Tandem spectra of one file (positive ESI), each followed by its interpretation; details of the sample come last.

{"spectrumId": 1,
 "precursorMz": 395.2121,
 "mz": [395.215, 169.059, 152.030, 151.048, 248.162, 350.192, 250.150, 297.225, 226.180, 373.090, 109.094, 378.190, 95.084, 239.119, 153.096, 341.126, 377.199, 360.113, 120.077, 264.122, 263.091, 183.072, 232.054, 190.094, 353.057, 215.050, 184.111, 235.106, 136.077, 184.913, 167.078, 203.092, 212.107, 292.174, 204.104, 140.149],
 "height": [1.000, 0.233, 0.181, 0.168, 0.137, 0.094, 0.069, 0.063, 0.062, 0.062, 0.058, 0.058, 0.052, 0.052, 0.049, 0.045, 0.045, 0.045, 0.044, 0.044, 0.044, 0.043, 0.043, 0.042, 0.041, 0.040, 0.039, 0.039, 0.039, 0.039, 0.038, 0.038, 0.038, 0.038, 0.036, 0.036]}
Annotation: Precursor loses H2O to 377.199, CH3NO to 350.192. Eluted at 10.3 min.

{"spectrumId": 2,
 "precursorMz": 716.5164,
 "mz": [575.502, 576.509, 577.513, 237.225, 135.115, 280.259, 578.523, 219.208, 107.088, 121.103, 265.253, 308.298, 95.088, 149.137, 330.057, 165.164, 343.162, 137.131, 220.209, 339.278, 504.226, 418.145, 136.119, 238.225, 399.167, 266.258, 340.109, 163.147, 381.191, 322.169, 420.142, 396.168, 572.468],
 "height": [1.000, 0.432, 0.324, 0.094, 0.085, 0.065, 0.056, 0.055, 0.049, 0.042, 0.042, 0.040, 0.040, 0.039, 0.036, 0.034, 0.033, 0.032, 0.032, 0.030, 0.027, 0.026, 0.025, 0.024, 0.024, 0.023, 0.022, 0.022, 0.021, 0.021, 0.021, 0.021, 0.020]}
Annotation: Likely formula C39H74NO8P ([M+H]+, ion C39H75NO8P+). Likely class: Glycerophospholipids. Confidence 0.93. Eluted at 10.3 min.
Peaks: 576.509 C33H71NO4P+; 575.502 C37H67O4+; 308.298 C20H38NO+; 265.253 C18H33O+; 219.208 C16H27+; 135.115 C10H15+; 121.103 C9H13+

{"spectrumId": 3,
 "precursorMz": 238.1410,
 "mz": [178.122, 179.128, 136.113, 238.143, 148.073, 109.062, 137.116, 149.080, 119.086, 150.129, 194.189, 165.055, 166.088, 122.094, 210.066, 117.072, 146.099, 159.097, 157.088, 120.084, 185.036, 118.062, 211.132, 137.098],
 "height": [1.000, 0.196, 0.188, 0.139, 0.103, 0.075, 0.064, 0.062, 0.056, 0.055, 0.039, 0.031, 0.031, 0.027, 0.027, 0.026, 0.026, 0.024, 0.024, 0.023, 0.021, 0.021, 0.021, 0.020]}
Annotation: Likely formula C13H19NO3 ([M+H]+, ion C13H20NO3+). This scan alone may not settle the call. Confidence 0.81. Eluted at 10.5 min.
Peaks: 238.143 C13H20NO3+ precursor; 178.122 C11H16NO+ loss of C2H4O2; 150.129 C10H16N+ loss of C3H4O3; 136.113 C9H14N+; 119.086 C9H11+

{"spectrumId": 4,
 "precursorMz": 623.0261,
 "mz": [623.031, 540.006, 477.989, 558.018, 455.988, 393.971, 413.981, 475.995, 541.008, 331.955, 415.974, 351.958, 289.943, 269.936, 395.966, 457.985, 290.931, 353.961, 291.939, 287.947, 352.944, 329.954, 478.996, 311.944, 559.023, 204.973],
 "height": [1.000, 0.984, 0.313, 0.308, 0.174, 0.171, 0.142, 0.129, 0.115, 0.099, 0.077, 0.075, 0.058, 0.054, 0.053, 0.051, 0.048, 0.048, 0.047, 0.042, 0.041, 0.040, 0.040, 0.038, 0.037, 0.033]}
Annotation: Reads as inorganic or metal-containing ion. Confidence 0.80. Eluted at 11.1 min.

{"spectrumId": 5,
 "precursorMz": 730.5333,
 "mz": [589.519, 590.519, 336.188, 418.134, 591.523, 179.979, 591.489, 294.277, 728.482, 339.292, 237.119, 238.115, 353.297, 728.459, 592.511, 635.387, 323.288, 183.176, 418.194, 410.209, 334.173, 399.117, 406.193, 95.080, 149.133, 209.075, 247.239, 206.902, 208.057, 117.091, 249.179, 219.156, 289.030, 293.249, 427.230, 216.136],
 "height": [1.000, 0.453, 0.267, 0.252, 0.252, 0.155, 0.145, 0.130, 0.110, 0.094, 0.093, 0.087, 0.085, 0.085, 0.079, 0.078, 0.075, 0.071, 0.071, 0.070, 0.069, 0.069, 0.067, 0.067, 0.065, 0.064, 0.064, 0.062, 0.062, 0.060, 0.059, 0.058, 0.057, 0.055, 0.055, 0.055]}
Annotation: Best ion formula, uncertain: C40H77NO8P+. Eluted at 11.4 min.
Peaks: 589.519 C38H69O4+; 418.194 C19H33NO7P+; 294.277 C19H36NO+; 293.249 C19H33O2+; 216.136 C14H18NO+; 183.176 C12H23O+; 149.133 C11H17+; 117.091 C6H13O2+

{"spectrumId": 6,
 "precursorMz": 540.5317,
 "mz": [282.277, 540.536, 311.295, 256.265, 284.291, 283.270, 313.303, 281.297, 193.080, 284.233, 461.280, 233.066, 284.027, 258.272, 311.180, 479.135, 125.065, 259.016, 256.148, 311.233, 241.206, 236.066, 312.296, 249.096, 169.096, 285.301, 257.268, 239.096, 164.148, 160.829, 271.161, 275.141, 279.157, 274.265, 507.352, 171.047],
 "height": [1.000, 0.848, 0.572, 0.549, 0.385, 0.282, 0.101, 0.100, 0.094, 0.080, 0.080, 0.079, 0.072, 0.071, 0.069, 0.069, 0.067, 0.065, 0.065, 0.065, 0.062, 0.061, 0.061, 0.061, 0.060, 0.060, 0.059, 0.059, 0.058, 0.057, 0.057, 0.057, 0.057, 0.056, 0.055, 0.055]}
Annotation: Best ion formula, uncertain: C34H70NO3+. This scan alone may not settle the call. Confidence 0.79. Eluted at 11.6 min.
Peaks: 540.536 C34H70NO3+ precursor; 311.295 C20H39O2+; 282.277 C18H36NO+; 256.265 C16H34NO+

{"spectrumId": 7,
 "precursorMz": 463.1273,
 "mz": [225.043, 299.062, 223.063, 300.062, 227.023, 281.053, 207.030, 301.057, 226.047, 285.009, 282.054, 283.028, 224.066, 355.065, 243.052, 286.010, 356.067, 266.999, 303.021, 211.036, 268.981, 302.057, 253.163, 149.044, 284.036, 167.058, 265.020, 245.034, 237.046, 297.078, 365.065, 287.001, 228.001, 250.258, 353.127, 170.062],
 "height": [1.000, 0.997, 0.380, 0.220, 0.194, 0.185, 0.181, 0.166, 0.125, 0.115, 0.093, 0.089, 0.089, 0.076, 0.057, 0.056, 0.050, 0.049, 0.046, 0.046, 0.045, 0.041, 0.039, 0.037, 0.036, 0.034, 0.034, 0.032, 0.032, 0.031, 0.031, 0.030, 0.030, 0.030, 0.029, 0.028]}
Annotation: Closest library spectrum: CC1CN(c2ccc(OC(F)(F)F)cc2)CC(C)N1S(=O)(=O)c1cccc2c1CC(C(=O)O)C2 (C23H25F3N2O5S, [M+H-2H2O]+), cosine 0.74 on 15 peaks; too weak to name it. Eluted at 11.7 min.

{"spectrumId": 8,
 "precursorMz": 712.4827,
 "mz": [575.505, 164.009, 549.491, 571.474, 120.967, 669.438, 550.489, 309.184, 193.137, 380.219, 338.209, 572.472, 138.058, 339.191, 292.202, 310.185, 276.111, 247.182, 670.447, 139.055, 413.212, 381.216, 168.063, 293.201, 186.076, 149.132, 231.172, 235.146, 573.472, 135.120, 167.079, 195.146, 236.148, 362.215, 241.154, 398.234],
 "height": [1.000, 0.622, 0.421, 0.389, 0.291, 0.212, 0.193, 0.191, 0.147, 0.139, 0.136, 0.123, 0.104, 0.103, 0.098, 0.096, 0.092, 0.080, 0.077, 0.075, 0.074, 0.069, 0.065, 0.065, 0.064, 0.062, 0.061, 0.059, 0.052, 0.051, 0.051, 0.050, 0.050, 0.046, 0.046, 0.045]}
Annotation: Likely formula C37H72NO8P ([M+Na]+, ion C37H72NNaO8P+). Confidence 0.87. Eluted at 12.0 min.
Peaks: 670.447 C34H66NNaO8P+ loss of C3H6; 575.505 C35H68NaO4+; 571.474 C35H64NaO4+; 398.234 C17H37NO7P+; 236.148 C10H22NO5+; 186.076 C8H12NO4+; 168.063 C6H11NNaO3+; 139.055 C11H7+; 120.967 C2H2O4P+

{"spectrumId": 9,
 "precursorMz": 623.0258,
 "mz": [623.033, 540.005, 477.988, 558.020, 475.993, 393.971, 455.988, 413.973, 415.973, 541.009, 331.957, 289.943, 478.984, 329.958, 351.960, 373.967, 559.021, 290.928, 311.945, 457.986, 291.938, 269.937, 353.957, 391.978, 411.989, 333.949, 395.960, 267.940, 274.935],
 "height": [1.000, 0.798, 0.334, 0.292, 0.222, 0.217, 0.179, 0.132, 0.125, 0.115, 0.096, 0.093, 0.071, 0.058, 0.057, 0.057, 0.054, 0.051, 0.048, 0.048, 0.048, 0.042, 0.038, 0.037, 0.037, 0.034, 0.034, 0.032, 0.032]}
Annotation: Reads as inorganic or metal-containing ion. This scan alone may not settle the call. Confidence 0.78. Eluted at 12.2 min.

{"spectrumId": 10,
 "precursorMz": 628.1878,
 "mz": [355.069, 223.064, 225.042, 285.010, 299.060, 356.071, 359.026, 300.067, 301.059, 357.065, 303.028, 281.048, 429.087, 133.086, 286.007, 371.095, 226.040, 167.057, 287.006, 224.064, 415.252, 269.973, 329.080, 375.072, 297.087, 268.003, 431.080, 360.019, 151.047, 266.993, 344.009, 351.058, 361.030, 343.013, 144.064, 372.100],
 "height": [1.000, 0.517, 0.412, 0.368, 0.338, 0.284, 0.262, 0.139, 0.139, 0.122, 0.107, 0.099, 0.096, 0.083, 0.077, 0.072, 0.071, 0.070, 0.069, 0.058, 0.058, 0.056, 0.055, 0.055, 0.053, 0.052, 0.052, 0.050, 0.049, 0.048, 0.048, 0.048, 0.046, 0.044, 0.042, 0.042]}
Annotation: Reads as siloxane background ion. Confidence 0.95. Eluted at 12.3 min.

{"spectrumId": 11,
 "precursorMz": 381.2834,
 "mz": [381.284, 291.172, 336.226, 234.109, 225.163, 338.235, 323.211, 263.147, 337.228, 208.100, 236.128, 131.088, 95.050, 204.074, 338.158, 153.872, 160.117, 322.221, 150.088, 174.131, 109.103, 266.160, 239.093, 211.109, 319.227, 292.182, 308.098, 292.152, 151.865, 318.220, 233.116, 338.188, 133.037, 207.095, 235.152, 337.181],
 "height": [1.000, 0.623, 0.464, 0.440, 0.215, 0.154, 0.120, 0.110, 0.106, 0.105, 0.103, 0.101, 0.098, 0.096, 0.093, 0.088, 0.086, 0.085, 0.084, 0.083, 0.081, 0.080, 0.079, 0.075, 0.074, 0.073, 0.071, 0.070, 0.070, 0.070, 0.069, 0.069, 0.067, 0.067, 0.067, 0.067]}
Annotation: Precursor loses C2H7N to 336.226. By mass alone: 109.103 C8H13+. Eluted at 12.3 min.

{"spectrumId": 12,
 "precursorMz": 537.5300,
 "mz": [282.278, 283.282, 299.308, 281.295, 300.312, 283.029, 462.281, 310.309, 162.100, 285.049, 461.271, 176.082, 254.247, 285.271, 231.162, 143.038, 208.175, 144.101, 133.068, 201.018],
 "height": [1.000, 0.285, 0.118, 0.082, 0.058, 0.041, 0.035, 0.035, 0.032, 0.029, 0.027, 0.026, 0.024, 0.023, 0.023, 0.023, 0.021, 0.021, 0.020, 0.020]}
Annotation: Tentatively N-[2-(hexadecanoylamino)ethyl]hexadecanamide, CCCCCCCCCCCCCCCC(=O)NCCNC(=O)CCCCCCCCCCCCCCC or a related isomer (C34H68N2O2, [M+H]+). Confidence 0.64. Eluted at 12.5 min.
Structure candidates for C34H68N2O2 [M+H]+, most likely first: N-[2-(hexadecanoylamino)ethyl]hexadecanamide, CCCCCCCCCCCCCCCC(=O)NCCNC(=O)CCCCCCCCCCCCCCC: 0.64; other: 0.36
Peaks: 299.308 C18H39N2O+; 282.278 C18H36NO+; 281.295 C18H37N2+

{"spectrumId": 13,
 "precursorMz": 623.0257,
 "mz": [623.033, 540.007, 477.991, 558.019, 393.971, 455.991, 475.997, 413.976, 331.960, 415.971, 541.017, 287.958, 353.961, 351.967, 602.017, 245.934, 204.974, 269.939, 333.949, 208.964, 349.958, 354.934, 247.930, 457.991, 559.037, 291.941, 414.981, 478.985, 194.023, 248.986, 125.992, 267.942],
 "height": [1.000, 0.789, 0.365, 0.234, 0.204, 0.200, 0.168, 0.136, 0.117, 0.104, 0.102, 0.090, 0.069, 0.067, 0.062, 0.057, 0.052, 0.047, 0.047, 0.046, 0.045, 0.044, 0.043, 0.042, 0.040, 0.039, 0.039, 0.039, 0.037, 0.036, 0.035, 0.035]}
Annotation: Reads as inorganic or metal-containing ion. This scan alone may not settle the call. Confidence 0.73. Eluted at 12.6 min.

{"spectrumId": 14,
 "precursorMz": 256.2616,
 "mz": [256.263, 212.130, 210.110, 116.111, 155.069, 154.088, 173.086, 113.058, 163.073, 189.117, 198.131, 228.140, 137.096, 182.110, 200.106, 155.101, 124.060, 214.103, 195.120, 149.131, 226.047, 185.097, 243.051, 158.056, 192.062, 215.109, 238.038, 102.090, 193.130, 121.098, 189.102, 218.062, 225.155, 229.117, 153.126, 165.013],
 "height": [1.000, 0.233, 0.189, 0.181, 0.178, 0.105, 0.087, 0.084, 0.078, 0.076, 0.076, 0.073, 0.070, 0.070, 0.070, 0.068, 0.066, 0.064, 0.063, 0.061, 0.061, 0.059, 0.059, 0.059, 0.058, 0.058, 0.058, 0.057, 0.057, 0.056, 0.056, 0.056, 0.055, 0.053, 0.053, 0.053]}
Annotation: Best ion formula, uncertain: C16H34NO+. The call may need more than this one scan. Eluted at 12.7 min.

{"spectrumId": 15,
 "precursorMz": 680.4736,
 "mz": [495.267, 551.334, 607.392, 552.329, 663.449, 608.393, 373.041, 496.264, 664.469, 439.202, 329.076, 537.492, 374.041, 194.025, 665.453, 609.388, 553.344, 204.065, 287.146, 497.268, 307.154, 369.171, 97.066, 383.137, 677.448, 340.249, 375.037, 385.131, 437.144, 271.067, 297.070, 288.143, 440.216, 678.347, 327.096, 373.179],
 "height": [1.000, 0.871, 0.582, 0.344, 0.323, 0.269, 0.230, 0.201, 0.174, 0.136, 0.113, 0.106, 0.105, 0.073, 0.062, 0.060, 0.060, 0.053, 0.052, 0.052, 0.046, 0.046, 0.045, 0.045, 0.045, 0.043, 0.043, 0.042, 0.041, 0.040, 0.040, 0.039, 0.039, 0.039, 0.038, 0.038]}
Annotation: Best ion formula, uncertain: C42H67NO4P+. Confidence 0.86. Eluted at 12.7 min.
Peaks: 663.449 C42H64O4P+ loss of NH3; 607.392 C38H56O4P+ loss of C4H11N; 553.344 C34H50O4P+; 552.329 C33H47NO4P+; 551.334 C34H48O4P+; 496.264 C29H39NO4P+; 495.267 C30H40O4P+; 439.202 C26H32O4P+; 383.137 C22H24O4P+; 287.146 C21H19O+; 97.066 C6H9O+

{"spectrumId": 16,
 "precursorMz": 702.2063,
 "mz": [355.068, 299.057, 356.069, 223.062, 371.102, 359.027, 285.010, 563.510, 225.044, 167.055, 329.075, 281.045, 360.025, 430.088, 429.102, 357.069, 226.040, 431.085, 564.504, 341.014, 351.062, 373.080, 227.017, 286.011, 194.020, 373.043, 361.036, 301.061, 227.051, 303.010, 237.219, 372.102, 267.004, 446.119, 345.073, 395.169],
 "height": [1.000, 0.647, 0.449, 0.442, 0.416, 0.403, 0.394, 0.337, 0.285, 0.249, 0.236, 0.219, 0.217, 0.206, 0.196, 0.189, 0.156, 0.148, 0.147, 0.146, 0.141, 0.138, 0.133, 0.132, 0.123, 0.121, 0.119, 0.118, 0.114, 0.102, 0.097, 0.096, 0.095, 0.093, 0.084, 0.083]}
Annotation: Reads as siloxane background ion. Confidence 0.95. Eluted at 12.7 min.

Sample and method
Source given for the study: Colostethus panamansis
Acquired on: maXis
This injection: extract: ethyl acetate; medium: R2A broth; setting: ventral skin
Data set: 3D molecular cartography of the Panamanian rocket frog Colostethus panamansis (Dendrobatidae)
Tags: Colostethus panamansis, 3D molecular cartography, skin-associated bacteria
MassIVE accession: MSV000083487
